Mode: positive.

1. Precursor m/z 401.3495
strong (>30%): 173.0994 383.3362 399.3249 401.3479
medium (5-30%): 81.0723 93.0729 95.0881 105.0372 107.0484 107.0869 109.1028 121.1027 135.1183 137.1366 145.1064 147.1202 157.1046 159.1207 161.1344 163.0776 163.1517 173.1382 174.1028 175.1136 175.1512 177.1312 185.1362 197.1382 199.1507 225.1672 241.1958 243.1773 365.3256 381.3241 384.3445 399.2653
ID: Losses from the precursor: H2O to 383.3362, 2 H2O to 365.3256. Fragments with one fitting formula: 135.1183 C10H15+, 121.1027 C9H13+, 109.1028 C8H13+, 107.0869 C8H11+. Retention 540 s.

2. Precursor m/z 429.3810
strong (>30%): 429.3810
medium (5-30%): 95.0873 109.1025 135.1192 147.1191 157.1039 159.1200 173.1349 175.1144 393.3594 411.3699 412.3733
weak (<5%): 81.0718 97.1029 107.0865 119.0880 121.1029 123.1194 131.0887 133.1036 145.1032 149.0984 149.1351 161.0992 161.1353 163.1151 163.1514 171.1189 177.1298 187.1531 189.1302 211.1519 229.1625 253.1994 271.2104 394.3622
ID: Losses from the precursor: H2O to 411.3699, 2 H2O to 393.3594. Fragments with one fitting formula: 121.1029 C9H13+, 109.1025 C8H13+, 107.0865 C8H11+, 97.1029 C7H13+, 95.0873 C7H11+, 81.0718 C6H9+. Retention 565 s.

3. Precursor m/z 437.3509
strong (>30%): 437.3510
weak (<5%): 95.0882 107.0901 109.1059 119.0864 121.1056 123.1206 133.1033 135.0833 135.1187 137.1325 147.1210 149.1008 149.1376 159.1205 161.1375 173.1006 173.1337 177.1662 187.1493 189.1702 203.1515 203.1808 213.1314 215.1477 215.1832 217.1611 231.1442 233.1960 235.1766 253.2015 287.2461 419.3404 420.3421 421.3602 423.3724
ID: Losses from the precursor: H2O to 419.3404. Fragments with one fitting formula: 135.1187 C10H15+. Retention 535 s.

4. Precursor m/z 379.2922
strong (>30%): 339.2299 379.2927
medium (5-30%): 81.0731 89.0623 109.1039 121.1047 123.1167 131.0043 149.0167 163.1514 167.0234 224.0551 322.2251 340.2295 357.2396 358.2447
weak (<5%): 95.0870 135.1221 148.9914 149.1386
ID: Fragments with one fitting formula: 149.1386 C5H17N4O+, 95.0870 C7H11+. Retention 487 s.

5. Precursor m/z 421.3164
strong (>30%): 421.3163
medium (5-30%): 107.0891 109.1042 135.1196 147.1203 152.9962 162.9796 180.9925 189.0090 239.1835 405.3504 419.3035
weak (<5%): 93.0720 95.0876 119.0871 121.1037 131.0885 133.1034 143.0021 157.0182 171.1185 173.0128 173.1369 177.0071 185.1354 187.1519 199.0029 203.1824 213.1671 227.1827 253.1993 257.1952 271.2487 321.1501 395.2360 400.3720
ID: Fragments with one fitting formula: 95.0876 C7H11+. Retention 541 s.

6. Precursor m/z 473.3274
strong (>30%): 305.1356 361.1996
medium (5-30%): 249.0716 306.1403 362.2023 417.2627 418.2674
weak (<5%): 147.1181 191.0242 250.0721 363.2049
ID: Losses from the precursor: C4H8 to 417.2627. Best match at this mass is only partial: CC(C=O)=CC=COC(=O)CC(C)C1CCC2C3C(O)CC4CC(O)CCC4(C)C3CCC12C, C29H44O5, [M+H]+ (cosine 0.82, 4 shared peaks). Retention 559 s.

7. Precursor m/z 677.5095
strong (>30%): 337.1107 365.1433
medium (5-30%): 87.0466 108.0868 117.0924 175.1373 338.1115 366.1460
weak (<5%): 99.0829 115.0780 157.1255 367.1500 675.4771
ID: Best ion formula, uncertain: C37H70N2NaO7+. This scan alone may not settle the call. Retention 543 s.

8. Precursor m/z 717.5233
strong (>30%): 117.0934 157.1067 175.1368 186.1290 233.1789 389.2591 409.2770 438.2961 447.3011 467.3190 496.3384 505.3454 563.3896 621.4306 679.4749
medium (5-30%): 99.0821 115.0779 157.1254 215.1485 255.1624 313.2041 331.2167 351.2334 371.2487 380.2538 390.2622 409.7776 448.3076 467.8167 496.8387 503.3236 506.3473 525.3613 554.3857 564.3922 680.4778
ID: Unknown. Retention 554 s.

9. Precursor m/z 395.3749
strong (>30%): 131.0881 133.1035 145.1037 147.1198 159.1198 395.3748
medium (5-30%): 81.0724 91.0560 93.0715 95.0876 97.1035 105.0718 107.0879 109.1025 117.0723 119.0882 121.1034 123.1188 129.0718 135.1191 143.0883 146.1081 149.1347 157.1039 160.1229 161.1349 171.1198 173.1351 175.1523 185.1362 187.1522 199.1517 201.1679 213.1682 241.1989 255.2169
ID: Fragments with one fitting formula: 123.1188 C9H15+, 109.1025 C8H13+, 95.0876 C7H11+, 93.0715 C7H9+. Retention 555 s.

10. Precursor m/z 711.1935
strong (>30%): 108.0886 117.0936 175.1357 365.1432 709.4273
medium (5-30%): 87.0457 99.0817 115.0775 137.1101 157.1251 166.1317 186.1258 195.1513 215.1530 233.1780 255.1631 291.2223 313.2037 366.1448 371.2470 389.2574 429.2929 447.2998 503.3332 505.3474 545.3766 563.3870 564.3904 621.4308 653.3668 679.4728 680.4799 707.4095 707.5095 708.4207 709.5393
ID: Fragments with one fitting formula: 115.0775 C6H11O2+, 87.0457 C4H7O2+. Retention 561 s.

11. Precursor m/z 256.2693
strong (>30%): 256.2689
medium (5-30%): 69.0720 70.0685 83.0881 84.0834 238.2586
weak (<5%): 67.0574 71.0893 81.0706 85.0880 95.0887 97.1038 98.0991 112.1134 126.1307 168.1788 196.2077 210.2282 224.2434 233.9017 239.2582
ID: Losses from the precursor: H2O to 238.2586, CH4O to 224.2434. Retention 524 s.

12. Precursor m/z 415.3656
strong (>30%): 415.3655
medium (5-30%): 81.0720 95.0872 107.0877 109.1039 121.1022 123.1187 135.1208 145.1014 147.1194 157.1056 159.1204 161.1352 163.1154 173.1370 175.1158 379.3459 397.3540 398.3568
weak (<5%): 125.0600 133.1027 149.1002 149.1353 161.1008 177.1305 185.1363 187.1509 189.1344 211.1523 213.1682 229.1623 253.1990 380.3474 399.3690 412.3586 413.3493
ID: Losses from the precursor: H2O to 397.3540, 2 H2O to 379.3459. Fragments with one fitting formula: 123.1187 C9H15+, 121.1022 C9H13+, 95.0872 C7H11+. Retention 550 s.

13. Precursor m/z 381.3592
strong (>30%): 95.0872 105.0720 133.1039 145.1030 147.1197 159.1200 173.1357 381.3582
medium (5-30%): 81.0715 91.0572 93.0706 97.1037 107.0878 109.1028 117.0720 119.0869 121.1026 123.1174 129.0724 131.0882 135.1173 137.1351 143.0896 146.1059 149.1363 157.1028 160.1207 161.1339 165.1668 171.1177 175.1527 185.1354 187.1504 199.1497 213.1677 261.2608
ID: Fragments with one fitting formula: 121.1026 C9H13+, 109.1028 C8H13+, 95.0872 C7H11+, 93.0706 C7H9+, 81.0715 C6H9+. Retention 539 s.

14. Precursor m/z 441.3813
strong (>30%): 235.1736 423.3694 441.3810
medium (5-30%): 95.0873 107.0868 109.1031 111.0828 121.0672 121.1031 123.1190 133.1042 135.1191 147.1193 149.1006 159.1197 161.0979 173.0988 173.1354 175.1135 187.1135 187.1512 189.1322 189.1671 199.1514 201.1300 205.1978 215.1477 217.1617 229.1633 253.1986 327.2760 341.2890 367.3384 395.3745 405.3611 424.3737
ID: Losses from the precursor: H2O to 423.3694, 2 H2O to 405.3611, CH2O2 to 395.3745. Fragments with one fitting formula: 123.1190 C9H15+, 121.1031 C9H13+, 109.1031 C8H13+, 107.0868 C8H11+, 95.0873 C7H11+. Retention 564 s.

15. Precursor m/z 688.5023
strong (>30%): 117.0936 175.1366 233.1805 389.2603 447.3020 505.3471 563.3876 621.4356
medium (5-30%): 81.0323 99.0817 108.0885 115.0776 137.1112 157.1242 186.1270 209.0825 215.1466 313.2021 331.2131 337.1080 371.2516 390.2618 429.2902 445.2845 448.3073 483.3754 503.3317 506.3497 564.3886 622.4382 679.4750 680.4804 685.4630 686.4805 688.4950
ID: Best ion formula, uncertain: C37H70NO10+. This ion alone may not settle the call. Retention 542 s.

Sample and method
Source: Homo sapiens
Mass spectrometer: maXis
Preparation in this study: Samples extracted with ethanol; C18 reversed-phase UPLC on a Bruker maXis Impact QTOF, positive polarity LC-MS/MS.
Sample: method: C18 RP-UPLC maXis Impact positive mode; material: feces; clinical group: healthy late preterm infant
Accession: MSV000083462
